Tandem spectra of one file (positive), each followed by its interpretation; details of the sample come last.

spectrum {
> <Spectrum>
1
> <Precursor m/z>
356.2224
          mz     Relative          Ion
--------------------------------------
      59.064            7
      69.069            6      C5H9+
      73.029            6    C3H5O2+
      73.047            6
      81.068            4
      89.061            3
     130.065            6     C9H8N+
     133.104            4
     161.093            9
     184.114            9
     200.071          100 C12H10NO2+ loss of C10H20O
     214.085           10 C13H12NO2+ loss of C9H18O
     228.101           13 C14H14NO2+ loss of C8H16O
     240.095           13
     321.240            3
     356.221           73 C22H30NO3+ precursor
}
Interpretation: Tentative composition C22H30NO3+. RT = 7.6 min

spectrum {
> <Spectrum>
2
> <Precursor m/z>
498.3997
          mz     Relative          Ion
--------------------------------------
      45.036            9
      85.101            8     C6H13+
      89.060           34    C4H9O2+
      95.086            3
      97.102            5     C7H13+
     107.046            4
     133.069            5
     133.088           27
     155.177            6
     173.083            5
     177.110           18
     177.123            5
     181.085            6  C10H13O3+
     199.199            7
     327.168            6
     327.209           27
     481.336            8
     481.370          100 C25H53O8+ loss of NH3
     481.399            6
     498.405           50 C25H56NO8+ precursor
}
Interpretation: The ion is C25H56NO8+. A better scan would help confirm this. RT = 7.6 min

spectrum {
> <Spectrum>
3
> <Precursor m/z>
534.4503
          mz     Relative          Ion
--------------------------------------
     102.090            1
     203.148            1
     219.175           17   C15H23O+
     256.264           28  C16H34NO+
     274.268            2
     478.401            1
     481.353            1
     534.452          100 C33H60NO4+ precursor
}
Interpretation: Ion C33H60NO4+, likely [M+H]+ of C33H59NO4; structure open. RT = 7.6 min.
Structure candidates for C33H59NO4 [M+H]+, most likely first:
0.15 CCCCCCCCCCCCN(CCO)CCOC(=O)CCc1cc(C(C)(C)C)c(O)c(C(C)(C)C)c1 (in silico)
0.85 none of these

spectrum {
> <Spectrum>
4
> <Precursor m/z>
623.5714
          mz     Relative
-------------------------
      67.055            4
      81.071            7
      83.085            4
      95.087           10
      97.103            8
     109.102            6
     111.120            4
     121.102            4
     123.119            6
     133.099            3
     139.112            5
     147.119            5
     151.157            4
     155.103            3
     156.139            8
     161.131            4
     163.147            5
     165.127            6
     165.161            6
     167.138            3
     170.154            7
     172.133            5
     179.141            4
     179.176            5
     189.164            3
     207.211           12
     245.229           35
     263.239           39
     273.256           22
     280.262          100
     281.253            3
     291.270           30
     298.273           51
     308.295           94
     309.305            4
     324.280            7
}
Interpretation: Fragments with one fitting formula: 109.102 C8H13+, 95.087 C7H11+, 81.071 C6H9+. RT = 7.6 min

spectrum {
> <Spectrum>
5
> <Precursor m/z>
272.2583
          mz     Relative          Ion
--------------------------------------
      44.054            7
      57.072            7
      87.043            4 C4H7O2+ loss of C12H27N
     121.098            3
     212.237           26 C14H30N+ loss of C2H4O2
     230.247          100 C14H32NO+ loss of C2H2O
     254.250           12
     272.258           13 C16H34NO2+ precursor
}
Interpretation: Tentatively N-dodecyl-N-(2-hydroxyethyl)acetamide, CCCCCCCCCCCCN(CCO)C(C)=O or a related isomer (C16H33NO2, [M+H]+). Likely class: Carboxylic acids and derivatives. RT = 7.6 min.
Structure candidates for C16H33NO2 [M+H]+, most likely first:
0.67 N-dodecyl-N-(2-hydroxyethyl)acetamide, CCCCCCCCCCCCN(CCO)C(C)=O
0.33 none of these

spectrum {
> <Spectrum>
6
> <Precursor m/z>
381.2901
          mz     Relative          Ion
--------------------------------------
      94.065           37     C6H8N+
     136.114           23
     213.101           62 C13H13N2O+ loss of C12H24
     255.150           56 C16H19N2O+ loss of C9H18
     297.196          100 C19H25N2O+ loss of C6H12
     339.242           77 C22H31N2O+ loss of C3H6
     363.303            3
     381.290           65 C25H37N2O+ precursor
}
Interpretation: Tentatively 1,3-bis[2,6-di(propan-2-yl)phenyl]urea, CC(C)c1cccc(C(C)C)c1NC(=O)Nc1c(C(C)C)cccc1C(C)C or a related isomer (C25H36N2O, [M+H]+). RT = 7.6 min.
Structure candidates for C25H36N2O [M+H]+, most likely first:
0.37 1,3-bis[2,6-di(propan-2-yl)phenyl]urea, CC(C)c1cccc(C(C)C)c1NC(=O)Nc1c(C(C)C)cccc1C(C)C
0.63 none of these

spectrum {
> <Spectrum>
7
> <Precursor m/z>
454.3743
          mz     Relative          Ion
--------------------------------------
      45.036            9
      57.072            4
      71.087            6     C5H11+
      80.051            4
      85.103            8
      89.062           42
     125.096            7    C8H13O+
     133.085           34   C6H13O3+
     177.106            6
     177.114            4
     243.228           18
     283.172           16 C12H27O7+ loss of C11H25N
     287.251            5
     299.252           11
     299.264           32
     320.263           11
     381.297           23
     437.342          100 C23H49O7+ loss of NH3
}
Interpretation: Ion C23H52NO7+, likely [M+NH4]+ of C23H48O7; structure open. Likely class: Organooxygen compounds. A better scan would help confirm this. RT = 7.7 min.
Structure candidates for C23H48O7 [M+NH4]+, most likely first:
0.21 CCCCCCCCCCCOCCOCCOCCOCCOCCOCCO
0.79 none of these

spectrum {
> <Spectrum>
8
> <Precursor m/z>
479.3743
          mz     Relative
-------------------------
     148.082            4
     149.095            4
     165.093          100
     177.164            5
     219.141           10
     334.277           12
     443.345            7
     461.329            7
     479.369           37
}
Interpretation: Tentative composition C29H51O5+. RT = 7.7 min

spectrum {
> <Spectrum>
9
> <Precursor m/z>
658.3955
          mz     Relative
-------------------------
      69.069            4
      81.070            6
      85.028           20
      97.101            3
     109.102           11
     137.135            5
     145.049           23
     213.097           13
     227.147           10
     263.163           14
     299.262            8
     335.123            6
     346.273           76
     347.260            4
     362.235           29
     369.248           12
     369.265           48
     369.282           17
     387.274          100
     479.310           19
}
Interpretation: Fragments with one fitting formula: 109.102 C8H13+, 81.070 C6H9+. Candidate ion formulas, none certain: C37H56NO9+ 0.13. RT = 7.7 min

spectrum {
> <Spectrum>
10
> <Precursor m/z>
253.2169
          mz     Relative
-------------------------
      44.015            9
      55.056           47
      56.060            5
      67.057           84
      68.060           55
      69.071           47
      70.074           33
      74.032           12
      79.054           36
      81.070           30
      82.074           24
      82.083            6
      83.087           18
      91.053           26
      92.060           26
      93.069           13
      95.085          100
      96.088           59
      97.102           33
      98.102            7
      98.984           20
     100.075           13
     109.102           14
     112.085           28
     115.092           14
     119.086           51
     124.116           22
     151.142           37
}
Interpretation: The ion is C16H29O2+. Much of the strong signal is not assigned to this ion. RT = 7.7 min

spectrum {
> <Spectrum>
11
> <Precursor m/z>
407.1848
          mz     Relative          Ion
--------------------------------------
      69.072            5
      71.087            6
      81.070            4
     107.052            3
     123.044            5    C7H7O2+
     123.120            4
     139.039            9    C7H7O3+
     153.018           89    C7H5O4+
     161.096            6   C11H13O+
     167.087            6
     173.095            6   C12H13O+
     179.031           23
     183.081            7   C13H11O+
     185.098           10   C13H13O+
     187.111            6   C13H15O+
     195.085           16
     197.099           15
     199.112           17   C14H15O+
     207.075            7
     213.092           20 C14H13O2+ loss of C11H14O3
     216.094            5
     219.166            3
     220.085            3
     225.089           35 C15H13O2+ loss of C10H14O3
     263.112           14
     265.121            4
     287.106           11 C20H15O2+ loss of C5H12O3
     315.114           10
     318.090           10
     333.114          100 C21H17O4+ loss of C4H10O
     339.109           10
     339.125           33 C20H19O5+ loss of C5H8
     351.124           57 C21H19O5+ loss of C4H8
     389.243           16
     389.281            4
     407.186           65 C25H27O5+ precursor
}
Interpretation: Ion C25H27O5+, likely [M+H]+ of C25H26O5; structure open. Likely class: Flavonoids. RT = 7.7 min.
Structure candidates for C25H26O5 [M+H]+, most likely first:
0.46 Sigmoidin E, CC(C)=CCc1cc(C2CC(=O)c3c(O)cc(O)cc3O2)cc2c1OC(C)(C)C=C2
0.54 none of these

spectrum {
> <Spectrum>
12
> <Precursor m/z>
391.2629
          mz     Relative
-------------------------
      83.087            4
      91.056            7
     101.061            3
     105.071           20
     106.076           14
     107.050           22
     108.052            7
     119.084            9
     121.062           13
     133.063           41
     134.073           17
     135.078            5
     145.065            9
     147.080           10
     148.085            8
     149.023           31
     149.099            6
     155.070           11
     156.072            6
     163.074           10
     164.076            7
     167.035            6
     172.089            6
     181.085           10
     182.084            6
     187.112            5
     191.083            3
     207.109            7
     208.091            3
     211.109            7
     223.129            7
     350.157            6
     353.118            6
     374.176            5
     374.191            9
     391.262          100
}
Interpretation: Fragments with one fitting formula: 101.061 C5H9O2+, 83.087 C6H11+. RT = 7.7 min

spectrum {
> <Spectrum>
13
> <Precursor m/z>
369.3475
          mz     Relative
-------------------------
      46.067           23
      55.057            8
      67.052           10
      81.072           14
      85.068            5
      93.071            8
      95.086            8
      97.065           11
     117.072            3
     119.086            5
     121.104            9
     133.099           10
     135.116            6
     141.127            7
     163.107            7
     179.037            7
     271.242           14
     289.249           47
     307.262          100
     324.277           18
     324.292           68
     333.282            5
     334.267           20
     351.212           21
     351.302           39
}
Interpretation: Tentative composition C22H45N2O2+. Another ion of the same compound would help confirm this. Much of the strong signal is not assigned to this ion. RT = 7.7 min

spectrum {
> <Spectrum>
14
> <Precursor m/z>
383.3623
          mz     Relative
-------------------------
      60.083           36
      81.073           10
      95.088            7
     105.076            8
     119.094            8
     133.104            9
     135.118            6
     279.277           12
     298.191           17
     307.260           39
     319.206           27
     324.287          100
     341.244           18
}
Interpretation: Precursor loses C3H9N to 324.287. Fragments with one fitting formula: 135.118 C10H15+. RT = 7.7 min

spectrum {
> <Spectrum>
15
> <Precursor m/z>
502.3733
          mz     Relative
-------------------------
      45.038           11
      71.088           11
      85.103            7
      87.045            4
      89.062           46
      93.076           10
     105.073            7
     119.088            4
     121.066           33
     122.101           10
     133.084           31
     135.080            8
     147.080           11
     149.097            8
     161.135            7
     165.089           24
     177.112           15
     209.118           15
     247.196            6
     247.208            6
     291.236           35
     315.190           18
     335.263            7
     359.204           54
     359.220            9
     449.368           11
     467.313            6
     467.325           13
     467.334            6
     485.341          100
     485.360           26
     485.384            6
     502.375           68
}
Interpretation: Tentative composition C27H52NO7+. A better scan would help confirm this. RT = 7.7 min

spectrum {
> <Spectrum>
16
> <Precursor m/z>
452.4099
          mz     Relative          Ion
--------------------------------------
      69.072            6
      80.050            9     C5H6N+
      81.073            4
      95.085            4     C7H11+
      96.080            3
     111.118            4
     133.065            6     C9H9O+
     135.116            4    C10H15+
     155.096            5
     161.063            3
     163.043            7
     203.109            8
     304.299            6 C21H38N+ loss of C7H16O3
     351.113            7
     360.361           36 C25H46N+ loss of C3H8O3
     392.387          100 C26H50NO+ loss of C2H4O2
     435.349            3
     452.408           83 C28H54NO3+ precursor
}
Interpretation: Ion C28H54NO3+, likely [M+H]+ of C28H53NO3; structure open. RT = 7.7 min

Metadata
Source given for the study: unidentified soil organisms
Acquired on: TripleTOF 5600
Study design: Untargeted metabolomics of soil samples was used to study how soil metabolites change under different nitrogen deposition conditions.
Method: positive mode, TripleTOF 5600
Material: soil
Dataset: Nitrogen deposition soil samples
